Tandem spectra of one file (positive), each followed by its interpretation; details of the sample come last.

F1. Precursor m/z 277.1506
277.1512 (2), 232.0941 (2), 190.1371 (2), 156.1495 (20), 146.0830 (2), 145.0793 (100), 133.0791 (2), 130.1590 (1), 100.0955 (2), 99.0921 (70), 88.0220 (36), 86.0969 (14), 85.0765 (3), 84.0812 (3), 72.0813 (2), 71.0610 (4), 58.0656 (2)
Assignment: Fragments with one fitting formula: 99.0921 C5H11N2+, 86.0969 C5H12N+. Retention time: 6.7 min.

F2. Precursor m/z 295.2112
177.1119 (2), 145.1222 (4), 136.0505 (4), 133.0859 (19, C6H13O3+), 101.0964 (10, C6H13O+), 90.0635 (2), 89.0601 (100, C4H9O2+), 87.0446 (2), 83.0861 (4), 73.0654 (4), 57.0706 (12, C4H9+), 55.0549 (8, C4H7+)
Assignment: Tentatively 2-[2-[2-[2-(2-butoxyethoxy)ethoxy]ethoxy]ethoxy]ethanol, CCCCOCCOCCOCCOCCOCCO or a related isomer (C14H30O6, [M+H]+). Likely class: Organooxygen compounds. Retention time: 9.6 min.
Possible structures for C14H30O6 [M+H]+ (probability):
2-[2-[2-[2-(2-butoxyethoxy)ethoxy]ethoxy]ethoxy]ethanol, CCCCOCCOCCOCCOCCOCCO 40%
other 60%

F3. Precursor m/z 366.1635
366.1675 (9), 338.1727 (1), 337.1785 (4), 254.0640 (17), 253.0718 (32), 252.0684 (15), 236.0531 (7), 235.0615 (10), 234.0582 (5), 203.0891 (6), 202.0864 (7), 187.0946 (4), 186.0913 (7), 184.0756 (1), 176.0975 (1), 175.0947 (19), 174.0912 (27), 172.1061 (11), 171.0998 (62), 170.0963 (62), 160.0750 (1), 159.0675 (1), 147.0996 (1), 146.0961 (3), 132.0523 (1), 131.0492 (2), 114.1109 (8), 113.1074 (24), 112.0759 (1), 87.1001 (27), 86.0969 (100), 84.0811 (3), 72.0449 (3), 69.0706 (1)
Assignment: Fragments with one fitting formula: 170.0963 C12H12N+, 113.1074 C6H13N2+, 86.0969 C5H12N+. Retention time: 12.0 min.

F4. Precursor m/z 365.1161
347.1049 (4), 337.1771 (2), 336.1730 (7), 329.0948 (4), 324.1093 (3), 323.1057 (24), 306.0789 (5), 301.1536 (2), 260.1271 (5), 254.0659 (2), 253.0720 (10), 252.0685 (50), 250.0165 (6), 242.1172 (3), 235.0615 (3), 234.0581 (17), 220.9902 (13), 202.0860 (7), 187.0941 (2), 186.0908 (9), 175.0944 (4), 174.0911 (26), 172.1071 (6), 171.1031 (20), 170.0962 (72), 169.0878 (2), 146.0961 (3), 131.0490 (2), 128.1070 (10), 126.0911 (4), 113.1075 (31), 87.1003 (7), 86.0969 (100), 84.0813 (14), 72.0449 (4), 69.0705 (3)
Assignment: Likely metal adduct ion. Retention time: 12.7 min.

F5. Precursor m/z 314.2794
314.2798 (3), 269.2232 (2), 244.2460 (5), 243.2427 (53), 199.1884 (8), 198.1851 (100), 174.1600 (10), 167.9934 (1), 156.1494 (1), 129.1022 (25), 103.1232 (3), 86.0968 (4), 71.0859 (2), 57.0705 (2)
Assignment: Candidate ion formulas, none certain: C17H36N3O2+ (85% of fragment height). The first would be C17H35N3O2 as [M+H]+. Assuming C17H36N3O2+: fragments: 243.2427 C14H31N2O+, 198.1851 C12H24NO+, 174.1600 C8H20N3O+, 129.1022 C6H13N2O+. Retention time: 14.1 min.

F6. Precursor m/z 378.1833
378.1828 (5, C19H28N3O3S+ (precursor)), 337.1755 (2), 336.1724 (15), 319.1457 (2), 234.0573 (7), 202.0856 (3), 186.0907 (3), 174.0907 (16), 172.1111 (2), 171.1035 (10), 170.0959 (21, C12H12N+), 160.0752 (1), 159.0673 (1), 146.0960 (3), 131.0489 (2), 103.0542 (1), 87.0998 (3), 86.0967 (100, C5H12N+), 84.0813 (4, C5H10N+), 72.0449 (2), 69.0704 (1)
Assignment: Likely formula C19H27N3O3S ([M+H]+, ion C19H28N3O3S+). Likely class: Naphthalenes. This scan alone may not settle the call. Retention time: 15.1 min.
Possible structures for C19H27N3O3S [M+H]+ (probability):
CC(=O)NCCCCCNS(=O)(=O)c1cccc2c(N(C)C)cccc12 (in silico) 20%
other 80%

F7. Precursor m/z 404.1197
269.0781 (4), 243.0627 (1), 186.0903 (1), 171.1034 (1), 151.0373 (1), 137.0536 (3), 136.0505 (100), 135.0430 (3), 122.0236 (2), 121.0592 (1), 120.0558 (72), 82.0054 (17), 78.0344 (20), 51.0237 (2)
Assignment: Fragments with one fitting formula: 120.0558 C6H6N3+, 78.0344 C5H4N+. Candidate ion formulas, none certain: C18H22N5O2S2+ (93% of fragment height). Retention time: 15.2 min.

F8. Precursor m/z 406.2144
406.2158 (10, C21H32N3O3S+ (precursor)), 337.1767 (9), 336.1735 (100, C17H26N3O2S+ (C4H6O lost)), 319.1471 (11, C17H23N2O2S+ (C4H9NO lost)), 252.0680 (2), 235.0635 (2), 234.0579 (16, C12H12NO2S+), 202.0860 (6, C12H12NO2+), 201.0779 (4), 187.0628 (1), 186.0911 (8, C12H12NO+), 184.0755 (1), 174.0912 (25, C11H12NO+), 172.1109 (5), 172.0755 (5, C11H10NO+), 171.1040 (16, C12H13N+•), 170.0962 (71, C12H12N+), 169.0883 (14, C12H11N+•), 168.0807 (7), 159.0673 (2), 158.0599 (1), 156.1383 (2), 146.0966 (3), 144.0806 (2), 131.0490 (2), 86.0969 (75, C5H12N+), 84.0813 (6, C5H10N+), 72.0449 (2)
Assignment: Tentatively CCCC(=O)NCCCCCNS(=O)(=O)c1cccc2c(N(C)C)cccc12 or a related isomer (C21H31N3O3S, [M+H]+). Retention time: 15.7 min.
Possible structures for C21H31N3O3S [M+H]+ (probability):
CCCC(=O)NCCCCCNS(=O)(=O)c1cccc2c(N(C)C)cccc12 35%
other 65%

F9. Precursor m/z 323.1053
323.1059 (25, C15H19N2O4S+ (precursor)), 306.0815 (17, C15H16NO4S+ (NH3 lost)), 251.0198 (2), 250.0169 (22, C11H8NO4S+ (C4H11N lost)), 242.1175 (8, C15H16NO2+ (H3NO2S lost)), 223.0059 (8, C10H7O4S+), 221.9936 (2), 220.9900 (72), 199.0630 (2), 195.1221 (2), 177.1122 (2), 175.0391 (3), 174.0298 (2), 167.9930 (7), 159.0438 (14, C10H7O2+), 137.0955 (2), 136.0505 (3), 133.0860 (11), 123.0805 (9, C8H11O+), 111.0807 (2), 109.0651 (3), 100.0762 (2), 97.0650 (3), 89.0601 (42), 88.0397 (3), 86.0969 (42, C5H12N+), 85.1018 (3), 85.0893 (3), 85.0846 (2), 85.0655 (3), 84.0813 (100, C5H10N+), 82.0656 (7, C5H8N+), 71.0861 (9, C5H11+), 69.0705 (9, C5H9+), 57.0706 (11, C4H9+), 55.0550 (3)
Assignment: Best ion formula, uncertain: C15H19N2O4S+. Retention time: 16.6 min.

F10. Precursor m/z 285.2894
285.2896 (30, C17H37N2O+ (precursor)), 267.1956 (1), 250.1189 (2), 241.2354 (10), 240.2319 (100, C15H30NO+ (C2H7N lost)), 221.1890 (1), 210.0871 (2), 183.1744 (1), 127.0505 (1), 109.1017 (1), 99.0809 (1), 95.0860 (1), 86.0969 (2), 84.0450 (1), 57.0705 (1)
Assignment: [M+H]+ of C17H36N2O; probably N-[3-(Dimethylamino)propyl]dodecanamide, CCCCCCCCCCCC(=O)NCCCN(C)C or a near isomer. Retention time: 19.5 min.
Possible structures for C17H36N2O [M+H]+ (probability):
N-[3-(Dimethylamino)propyl]dodecanamide, CCCCCCCCCCCC(=O)NCCCN(C)C 90%
other 10%

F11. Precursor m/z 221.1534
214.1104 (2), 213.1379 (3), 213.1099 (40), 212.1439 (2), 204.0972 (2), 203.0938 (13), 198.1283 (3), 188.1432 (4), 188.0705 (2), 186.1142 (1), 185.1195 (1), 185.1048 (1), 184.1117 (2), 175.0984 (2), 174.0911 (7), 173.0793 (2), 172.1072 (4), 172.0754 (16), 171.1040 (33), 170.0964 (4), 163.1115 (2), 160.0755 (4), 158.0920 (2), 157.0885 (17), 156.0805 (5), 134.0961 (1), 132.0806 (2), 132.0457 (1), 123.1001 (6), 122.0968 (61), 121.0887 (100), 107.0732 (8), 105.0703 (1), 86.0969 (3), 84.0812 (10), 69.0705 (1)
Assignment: Best ion formula, uncertain: C14H21O2+. This scan alone may not settle the call. Much of the strong signal is not assigned to this ion. Retention time: 20.3 min.

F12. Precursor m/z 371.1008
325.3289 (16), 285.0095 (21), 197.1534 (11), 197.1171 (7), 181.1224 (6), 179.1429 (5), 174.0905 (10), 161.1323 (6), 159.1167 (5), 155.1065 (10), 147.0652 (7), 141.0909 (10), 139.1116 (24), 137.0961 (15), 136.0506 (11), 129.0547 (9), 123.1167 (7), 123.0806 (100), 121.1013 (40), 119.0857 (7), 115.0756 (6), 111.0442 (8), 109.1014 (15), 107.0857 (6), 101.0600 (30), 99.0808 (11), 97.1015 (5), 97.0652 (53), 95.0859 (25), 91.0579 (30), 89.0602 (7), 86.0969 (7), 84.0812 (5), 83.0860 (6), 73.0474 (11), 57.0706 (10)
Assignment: Fragments with one fitting formula: 161.1323 C12H17+, 159.1167 C12H15+, 123.1167 C9H15+, 123.0806 C8H11O+, 121.1013 C9H13+, 119.0857 C9H11+, 115.0756 C6H11O2+, 111.0442 C6H7O2+, 109.1014 C8H13+, 107.0857 C8H11+, 101.0600 C5H9O2+, 99.0808 C6H11O+, 97.1015 C7H13+, 97.0652 C6H9O+, 95.0859 C7H11+, 89.0602 C4H9O2+, 86.0969 C5H12N+, 84.0812 C5H10N+, 83.0860 C6H11+, 57.0706 C4H9+. Retention time: 20.3 min.

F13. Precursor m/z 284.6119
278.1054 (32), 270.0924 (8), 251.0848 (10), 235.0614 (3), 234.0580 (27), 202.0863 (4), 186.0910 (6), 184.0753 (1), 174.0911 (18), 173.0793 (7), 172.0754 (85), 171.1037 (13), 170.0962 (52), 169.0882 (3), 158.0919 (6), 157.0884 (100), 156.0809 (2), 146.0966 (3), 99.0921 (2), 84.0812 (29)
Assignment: Fragments with one fitting formula: 84.0812 C5H10N+. Possible markers: 84.0812 (lysine or pipecolate immonium). Retention time: 26.5 min.

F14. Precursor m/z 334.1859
334.1865 (18, C16H32NO2S2+ (precursor)), 316.1750 (3), 234.0586 (3), 206.1030 (3), 174.0910 (3), 173.1189 (5), 172.1153 (100, C9H18NS+), 170.0967 (7), 168.9815 (5), 167.9891 (6), 166.9859 (12), 123.0806 (2), 119.0857 (1), 117.0564 (3), 116.0530 (97, C5H10NS+), 111.0807 (2), 84.0813 (5, C5H10N+), 59.9909 (18, CH2NS+), 57.0706 (33, C4H9+)
Assignment: Best ion formula, uncertain: C16H32NO2S2+. Retention time: 26.5 min.

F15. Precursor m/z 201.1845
201.1846 (15, C12H25O2+ (precursor)), 177.9553 (5), 173.0587 (1), 169.0520 (1), 163.1476 (2), 159.9451 (1), 156.9824 (1), 155.9745 (5), 131.1068 (5, C7H15O2+ (C5H10 lost)), 125.0959 (2), 121.1012 (1), 117.0910 (12, C6H13O2+ (C6H12 lost)), 109.1010 (4, C8H13+ (C4H12O2 lost)), 107.0859 (2), 107.0493 (23), 103.0756 (32, C5H11O2+ (C7H14 lost)), 101.0596 (4), 97.1015 (6, C7H13+), 95.0859 (9, C7H11+), 93.0703 (2), 89.0601 (43), 87.0444 (4), 85.1015 (5, C6H13+), 83.0860 (14, C6H11+), 83.0495 (4), 81.0703 (7, C6H9+), 75.0445 (5, C3H7O2+), 73.0653 (3), 71.0861 (50, C5H11+), 69.0705 (15, C5H9+), 67.0547 (3), 59.0497 (3), 58.0740 (1), 57.0706 (100, C4H9+), 55.0549 (15, C4H7+), 53.0029 (4)
Assignment: [M+H]+ of C12H24O2; probably Dodecanoic acid, CCCCCCCCCCCC(=O)O or a near isomer. Retention time: 30.3 min.
Possible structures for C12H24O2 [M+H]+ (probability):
Dodecanoic acid, CCCCCCCCCCCC(=O)O 45%
other 55%

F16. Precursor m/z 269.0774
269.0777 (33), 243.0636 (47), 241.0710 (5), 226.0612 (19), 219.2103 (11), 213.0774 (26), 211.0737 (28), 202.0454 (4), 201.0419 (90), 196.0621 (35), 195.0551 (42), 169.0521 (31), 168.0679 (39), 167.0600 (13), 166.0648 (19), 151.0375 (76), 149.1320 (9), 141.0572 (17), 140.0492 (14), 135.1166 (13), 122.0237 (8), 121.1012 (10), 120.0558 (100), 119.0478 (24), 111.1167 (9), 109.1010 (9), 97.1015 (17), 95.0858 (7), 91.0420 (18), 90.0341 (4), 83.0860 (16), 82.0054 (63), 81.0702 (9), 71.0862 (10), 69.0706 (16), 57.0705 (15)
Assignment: Likely calcium adduct ion: CaC8H18N2O4Na+. Retention time: 35.0 min.

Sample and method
Source given for the study: environmental samples
Method: carboxylic derivatization
Study: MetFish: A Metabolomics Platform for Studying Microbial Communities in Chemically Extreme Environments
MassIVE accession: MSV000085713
